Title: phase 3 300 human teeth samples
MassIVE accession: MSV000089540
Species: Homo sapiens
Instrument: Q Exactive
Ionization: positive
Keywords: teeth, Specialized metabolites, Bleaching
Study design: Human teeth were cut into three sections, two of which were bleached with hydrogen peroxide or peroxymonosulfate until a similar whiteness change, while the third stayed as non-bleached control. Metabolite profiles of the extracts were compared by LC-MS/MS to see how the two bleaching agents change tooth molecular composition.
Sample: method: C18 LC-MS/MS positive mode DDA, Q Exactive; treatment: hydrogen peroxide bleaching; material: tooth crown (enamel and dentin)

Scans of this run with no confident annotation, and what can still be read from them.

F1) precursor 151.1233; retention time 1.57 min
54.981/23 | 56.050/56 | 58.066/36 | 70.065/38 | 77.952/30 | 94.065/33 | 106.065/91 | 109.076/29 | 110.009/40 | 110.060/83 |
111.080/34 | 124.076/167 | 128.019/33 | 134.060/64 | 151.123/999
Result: Ion formula probably C9H15N2+.

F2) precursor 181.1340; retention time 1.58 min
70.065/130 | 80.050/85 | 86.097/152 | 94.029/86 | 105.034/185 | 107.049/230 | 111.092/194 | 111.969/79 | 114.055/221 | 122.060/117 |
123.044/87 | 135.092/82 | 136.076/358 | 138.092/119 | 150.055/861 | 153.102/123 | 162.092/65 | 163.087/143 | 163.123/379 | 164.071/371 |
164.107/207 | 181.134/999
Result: Ion formula probably C10H17N2O+. (p = 0.89).
Peak formulas, by exact mass: m/z 70.065 C4H8N+ | m/z 80.050 C5H6N+ | m/z 86.097 C5H12N+ | m/z 94.029 C5H4NO+ | m/z 107.049 C7H7O+ | m/z 111.092 C6H11N2+ | m/z 122.060 C7H8NO+ | m/z 135.092 C8H11N2+ | m/z 136.076 C8H10NO+ | m/z 138.092 C8H12NO+ | m/z 153.102 C8H13N2O+ | m/z 163.123 C10H15N2+ | m/z 164.107 C10H14NO+ | m/z 181.134 C10H17N2O+ (precursor)

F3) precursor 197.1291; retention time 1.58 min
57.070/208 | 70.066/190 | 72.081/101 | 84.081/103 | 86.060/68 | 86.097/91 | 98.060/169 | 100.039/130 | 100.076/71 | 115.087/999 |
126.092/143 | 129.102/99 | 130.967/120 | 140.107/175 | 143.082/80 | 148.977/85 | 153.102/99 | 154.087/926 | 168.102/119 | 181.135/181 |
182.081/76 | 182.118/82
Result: Ion formula probably C10H17N2O2+. (p = 0.76).
Peak formulas, by exact mass: m/z 57.070 C4H9+ | m/z 70.066 C4H8N+ | m/z 72.081 C4H10N+ | m/z 84.081 C5H10N+ | m/z 86.060 C4H8NO+ | m/z 86.097 C5H12N+ | m/z 98.060 C5H8NO+ | m/z 100.039 C4H6NO2+ | m/z 100.076 C5H10NO+ | m/z 115.087 C5H11N2O+ | m/z 126.092 C7H12NO+ | m/z 129.102 C6H13N2O+ | m/z 140.107 C8H14NO+ | m/z 143.082 C6H11N2O2+ | m/z 153.102 C8H13N2O+ | m/z 154.087 C8H12NO2+ | m/z 168.102 C9H14NO2+

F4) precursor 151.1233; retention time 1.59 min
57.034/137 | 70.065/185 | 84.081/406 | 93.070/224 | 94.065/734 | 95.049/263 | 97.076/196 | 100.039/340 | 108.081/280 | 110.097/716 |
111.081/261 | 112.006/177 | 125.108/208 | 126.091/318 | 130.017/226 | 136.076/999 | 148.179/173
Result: Ion formula probably C9H15N2+. (p = 0.55).
Peak formulas, by exact mass: m/z 70.065 C4H8N+ | m/z 84.081 C5H10N+ | m/z 93.070 C7H9+ | m/z 94.065 C6H8N+ | m/z 97.076 C5H9N2+ | m/z 108.081 C7H10N+ | m/z 110.097 C7H12N+ | m/z 125.108 C7H13N2+

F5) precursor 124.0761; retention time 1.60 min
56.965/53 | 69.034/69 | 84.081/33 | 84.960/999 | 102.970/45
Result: Ion formula probably C7H10NO+. A better scan would help confirm this. Much of the strong signal is not assigned to this ion.

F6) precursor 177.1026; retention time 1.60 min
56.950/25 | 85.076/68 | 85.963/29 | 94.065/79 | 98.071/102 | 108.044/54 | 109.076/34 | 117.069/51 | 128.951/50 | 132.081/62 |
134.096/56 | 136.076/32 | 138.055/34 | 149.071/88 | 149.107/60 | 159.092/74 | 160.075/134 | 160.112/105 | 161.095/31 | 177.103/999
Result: Likely formula C10H12N2O ([M+H]+, ion C10H13N2O+). (p = 0.71).
Peak formulas, by exact mass: m/z 85.076 C4H9N2+ | m/z 94.065 C6H8N+ | m/z 108.044 C6H6NO+ | m/z 109.076 C6H9N2+ | m/z 117.069 C9H9+ | m/z 132.081 C9H10N+ | m/z 134.096 C9H12N+ | m/z 136.076 C8H10NO+ | m/z 149.071 C8H9N2O+ | m/z 149.107 C9H13N2+ | m/z 159.092 C10H11N2+ | m/z 160.075 C10H10NO+ | m/z 177.103 C10H13N2O+ (precursor)
Ranked candidates for C10H12N2O [M+H]+: 4-methyl-1-phenylpyrazolidin-3-one, CC1CN(c2ccccc2)NC1=O (0.17) | not listed (0.83)

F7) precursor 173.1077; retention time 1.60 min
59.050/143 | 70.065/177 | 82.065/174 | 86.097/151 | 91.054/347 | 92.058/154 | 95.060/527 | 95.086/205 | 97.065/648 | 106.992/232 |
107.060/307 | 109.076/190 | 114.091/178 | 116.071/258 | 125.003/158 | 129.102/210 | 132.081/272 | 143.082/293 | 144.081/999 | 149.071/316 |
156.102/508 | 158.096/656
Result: Ion formula C11H13N2+; adduct and structure open.

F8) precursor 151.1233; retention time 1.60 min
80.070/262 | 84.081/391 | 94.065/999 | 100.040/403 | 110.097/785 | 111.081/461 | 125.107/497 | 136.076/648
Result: Ion formula probably C9H15N2+. (p = 0.55).
Peak formulas, by exact mass: m/z 84.081 C5H10N+ | m/z 94.065 C6H8N+ | m/z 110.097 C7H12N+ | m/z 125.107 C7H13N2+

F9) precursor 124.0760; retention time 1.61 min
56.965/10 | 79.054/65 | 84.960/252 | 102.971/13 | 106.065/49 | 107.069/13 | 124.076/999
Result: Likely formula C7H9NO ([M+H]+, ion C7H10NO+).

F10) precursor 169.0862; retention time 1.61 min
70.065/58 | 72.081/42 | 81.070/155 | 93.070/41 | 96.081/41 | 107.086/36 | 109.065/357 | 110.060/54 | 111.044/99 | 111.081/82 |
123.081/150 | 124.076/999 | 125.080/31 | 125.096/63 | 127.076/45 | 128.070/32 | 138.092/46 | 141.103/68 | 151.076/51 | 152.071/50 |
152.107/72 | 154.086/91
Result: Likely formula C9H12O3 ([M+H]+, ion C9H13O3+). Much of the strong signal is not assigned to this ion.

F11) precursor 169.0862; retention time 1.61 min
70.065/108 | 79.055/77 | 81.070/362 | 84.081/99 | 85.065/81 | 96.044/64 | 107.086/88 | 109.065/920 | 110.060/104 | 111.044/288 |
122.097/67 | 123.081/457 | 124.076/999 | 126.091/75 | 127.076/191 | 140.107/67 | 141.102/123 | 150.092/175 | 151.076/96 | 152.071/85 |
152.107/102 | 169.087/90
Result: Neutral losses: C2H2O to 127.076, CH2O2 to 123.081, C2H4O2 to 109.065. Fragments with one fitting formula: 127.076 C7H11O2+, 124.076 C7H10NO+, 123.081 C8H11O+, 111.044 C6H7O2+, 110.060 C6H8NO+, 109.065 C7H9O+, 107.086 C8H11+, 96.044 C5H6NO+, 85.065 C5H9O+, 81.070 C6H9+, 79.055 C6H7+. No confident formula. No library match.

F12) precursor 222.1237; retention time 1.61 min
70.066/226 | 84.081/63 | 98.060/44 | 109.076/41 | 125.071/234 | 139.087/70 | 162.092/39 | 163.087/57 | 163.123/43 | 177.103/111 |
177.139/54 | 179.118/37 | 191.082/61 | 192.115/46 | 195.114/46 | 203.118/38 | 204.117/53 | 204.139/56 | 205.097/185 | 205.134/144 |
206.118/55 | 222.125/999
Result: Likely formula C11H15N3O2 ([M+H]+, ion C11H16N3O2+). (p = 0.88).
Peak formulas, by exact mass: m/z 70.066 C4H8N+ | m/z 84.081 C5H10N+ | m/z 98.060 C5H8NO+ | m/z 109.076 C6H9N2+ | m/z 125.071 C6H9N2O+ | m/z 139.087 C7H11N2O+ | m/z 162.092 C10H12NO+ | m/z 163.087 C9H11N2O+ | m/z 163.123 C10H15N2+ | m/z 177.103 C10H13N2O+ | m/z 179.118 C10H15N2O+ | m/z 191.082 C10H11N2O2+ | m/z 195.114 C10H15N2O2+ | m/z 205.097 C11H13N2O2+ | m/z 222.125 C11H16N3O2+ (precursor)

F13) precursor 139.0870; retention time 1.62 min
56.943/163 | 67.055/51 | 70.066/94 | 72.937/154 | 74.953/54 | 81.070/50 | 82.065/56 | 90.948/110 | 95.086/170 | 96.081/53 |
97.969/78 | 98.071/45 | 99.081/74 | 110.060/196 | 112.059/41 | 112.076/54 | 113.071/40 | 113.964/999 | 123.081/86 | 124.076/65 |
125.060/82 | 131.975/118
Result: Ion formula probably C7H11N2O+. A better scan would help confirm this. Much of the strong signal is not assigned to this ion.

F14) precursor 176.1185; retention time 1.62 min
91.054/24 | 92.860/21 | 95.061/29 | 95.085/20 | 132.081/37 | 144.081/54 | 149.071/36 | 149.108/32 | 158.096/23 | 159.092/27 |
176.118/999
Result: Ion formula C10H14N3+; adduct and structure open. (p = 0.94).
Peak formulas, by exact mass: m/z 91.054 C7H7+ | m/z 95.061 C5H7N2+ | m/z 95.085 C7H11+ | m/z 132.081 C9H10N+ | m/z 149.108 C9H13N2+ | m/z 159.092 C10H11N2+ | m/z 176.118 C10H14N3+ (precursor)

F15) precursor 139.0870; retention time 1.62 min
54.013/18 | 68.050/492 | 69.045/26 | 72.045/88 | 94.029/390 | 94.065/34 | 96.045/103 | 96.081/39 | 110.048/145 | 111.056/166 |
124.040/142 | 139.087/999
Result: Ion formula probably C7H11N2O+. (p = 0.88).
Peak formulas, by exact mass: m/z 68.050 C4H6N+ | m/z 69.045 C3H5N2+ | m/z 72.045 C3H6NO+ | m/z 94.029 C5H4NO+ | m/z 94.065 C6H8N+ | m/z 96.045 C5H6NO+ | m/z 96.081 C6H10N+ | m/z 110.048 C5H6N2O+• | m/z 111.056 C5H7N2O+ | m/z 139.087 C7H11N2O+ (precursor)

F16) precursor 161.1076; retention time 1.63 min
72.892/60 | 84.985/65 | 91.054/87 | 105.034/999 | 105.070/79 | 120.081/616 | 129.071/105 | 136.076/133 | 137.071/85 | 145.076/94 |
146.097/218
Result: Ion formula probably C10H13N2+. Much of the strong signal is not assigned to this ion.

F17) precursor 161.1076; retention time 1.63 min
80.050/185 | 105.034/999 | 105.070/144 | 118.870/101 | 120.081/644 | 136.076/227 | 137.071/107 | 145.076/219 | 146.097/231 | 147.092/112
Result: Ion formula probably C10H13N2+.

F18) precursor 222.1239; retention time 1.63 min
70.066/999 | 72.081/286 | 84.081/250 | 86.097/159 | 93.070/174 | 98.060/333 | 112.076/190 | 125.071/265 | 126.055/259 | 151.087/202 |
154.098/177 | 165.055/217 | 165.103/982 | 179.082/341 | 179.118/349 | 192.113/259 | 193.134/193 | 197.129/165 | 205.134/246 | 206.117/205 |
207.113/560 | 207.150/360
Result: Ion formula probably C11H16N3O2+. (p = 0.66).
Peak formulas, by exact mass: m/z 70.066 C4H8N+ | m/z 72.081 C4H10N+ | m/z 84.081 C5H10N+ | m/z 86.097 C5H12N+ | m/z 93.070 C7H9+ | m/z 98.060 C5H8NO+ | m/z 112.076 C6H10NO+ | m/z 125.071 C6H9N2O+ | m/z 126.055 C6H8NO2+ | m/z 151.087 C8H11N2O+ | m/z 154.098 C7H12N3O+ | m/z 165.103 C9H13N2O+ | m/z 179.082 C9H11N2O2+ | m/z 179.118 C10H15N2O+ | m/z 192.113 C10H14N3O+

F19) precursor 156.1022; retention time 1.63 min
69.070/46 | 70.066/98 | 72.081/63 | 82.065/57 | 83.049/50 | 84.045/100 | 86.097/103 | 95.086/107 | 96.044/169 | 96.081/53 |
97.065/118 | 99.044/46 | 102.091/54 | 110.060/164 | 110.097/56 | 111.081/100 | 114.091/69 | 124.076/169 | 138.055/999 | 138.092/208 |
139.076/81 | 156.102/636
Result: Likely formula C8H13NO2 ([M+H]+, ion C8H14NO2+). (p = 0.72).
Peak formulas, by exact mass: m/z 69.070 C5H9+ | m/z 70.066 C4H8N+ | m/z 72.081 C4H10N+ | m/z 82.065 C5H8N+ | m/z 83.049 C5H7O+ | m/z 84.045 C4H6NO+ | m/z 86.097 C5H12N+ | m/z 95.086 C7H11+ | m/z 96.044 C5H6NO+ | m/z 96.081 C6H10N+ | m/z 97.065 C6H9O+ | m/z 99.044 C5H7O2+ | m/z 102.091 C5H12NO+ | m/z 110.060 C6H8NO+ | m/z 110.097 C7H12N+ | m/z 111.081 C7H11O+ | m/z 114.091 C6H12NO+ | m/z 124.076 C7H10NO+ | m/z 138.092 C8H12NO+ | m/z 139.076 C8H11O2+ | m/z 156.102 C8H14NO2+ (precursor)

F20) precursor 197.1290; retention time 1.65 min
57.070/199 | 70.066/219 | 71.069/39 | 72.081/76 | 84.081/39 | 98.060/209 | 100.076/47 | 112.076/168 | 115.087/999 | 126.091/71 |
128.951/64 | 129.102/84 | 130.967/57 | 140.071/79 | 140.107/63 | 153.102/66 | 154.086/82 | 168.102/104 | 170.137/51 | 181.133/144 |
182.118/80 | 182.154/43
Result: Ion formula probably C10H17N2O2+. (p = 0.76).
Peak formulas, by exact mass: m/z 57.070 C4H9+ | m/z 70.066 C4H8N+ | m/z 72.081 C4H10N+ | m/z 98.060 C5H8NO+ | m/z 100.076 C5H10NO+ | m/z 112.076 C6H10NO+ | m/z 115.087 C5H11N2O+ | m/z 126.091 C7H12NO+ | m/z 129.102 C6H13N2O+ | m/z 140.071 C7H10NO2+ | m/z 140.107 C8H14NO+ | m/z 153.102 C8H13N2O+ | m/z 154.086 C8H12NO2+ | m/z 168.102 C9H14NO2+

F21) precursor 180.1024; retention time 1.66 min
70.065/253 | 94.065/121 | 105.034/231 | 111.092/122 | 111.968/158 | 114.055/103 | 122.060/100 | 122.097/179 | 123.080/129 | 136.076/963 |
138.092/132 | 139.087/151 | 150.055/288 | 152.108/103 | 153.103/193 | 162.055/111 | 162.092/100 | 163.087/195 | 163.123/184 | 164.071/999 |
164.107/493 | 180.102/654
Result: Likely formula C10H13NO2 ([M+H]+, ion C10H14NO2+). (p = 0.83).
Peak formulas, by exact mass: m/z 70.065 C4H8N+ | m/z 94.065 C6H8N+ | m/z 105.034 C7H5O+ | m/z 114.055 C5H8NO2+ | m/z 122.060 C7H8NO+ | m/z 122.097 C8H12N+ | m/z 123.080 C8H11O+ | m/z 136.076 C8H10NO+ | m/z 138.092 C8H12NO+ | m/z 150.055 C8H8NO2+ | m/z 152.108 C9H14NO+ | m/z 162.092 C10H12NO+ | m/z 164.071 C9H10NO2+ | m/z 180.102 C10H14NO2+ (precursor)

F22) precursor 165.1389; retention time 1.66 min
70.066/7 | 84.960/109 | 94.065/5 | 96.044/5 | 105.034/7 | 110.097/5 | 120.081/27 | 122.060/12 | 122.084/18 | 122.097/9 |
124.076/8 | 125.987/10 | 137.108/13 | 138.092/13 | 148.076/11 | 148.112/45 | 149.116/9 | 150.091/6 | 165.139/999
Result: Ion formula probably C10H17N2+.
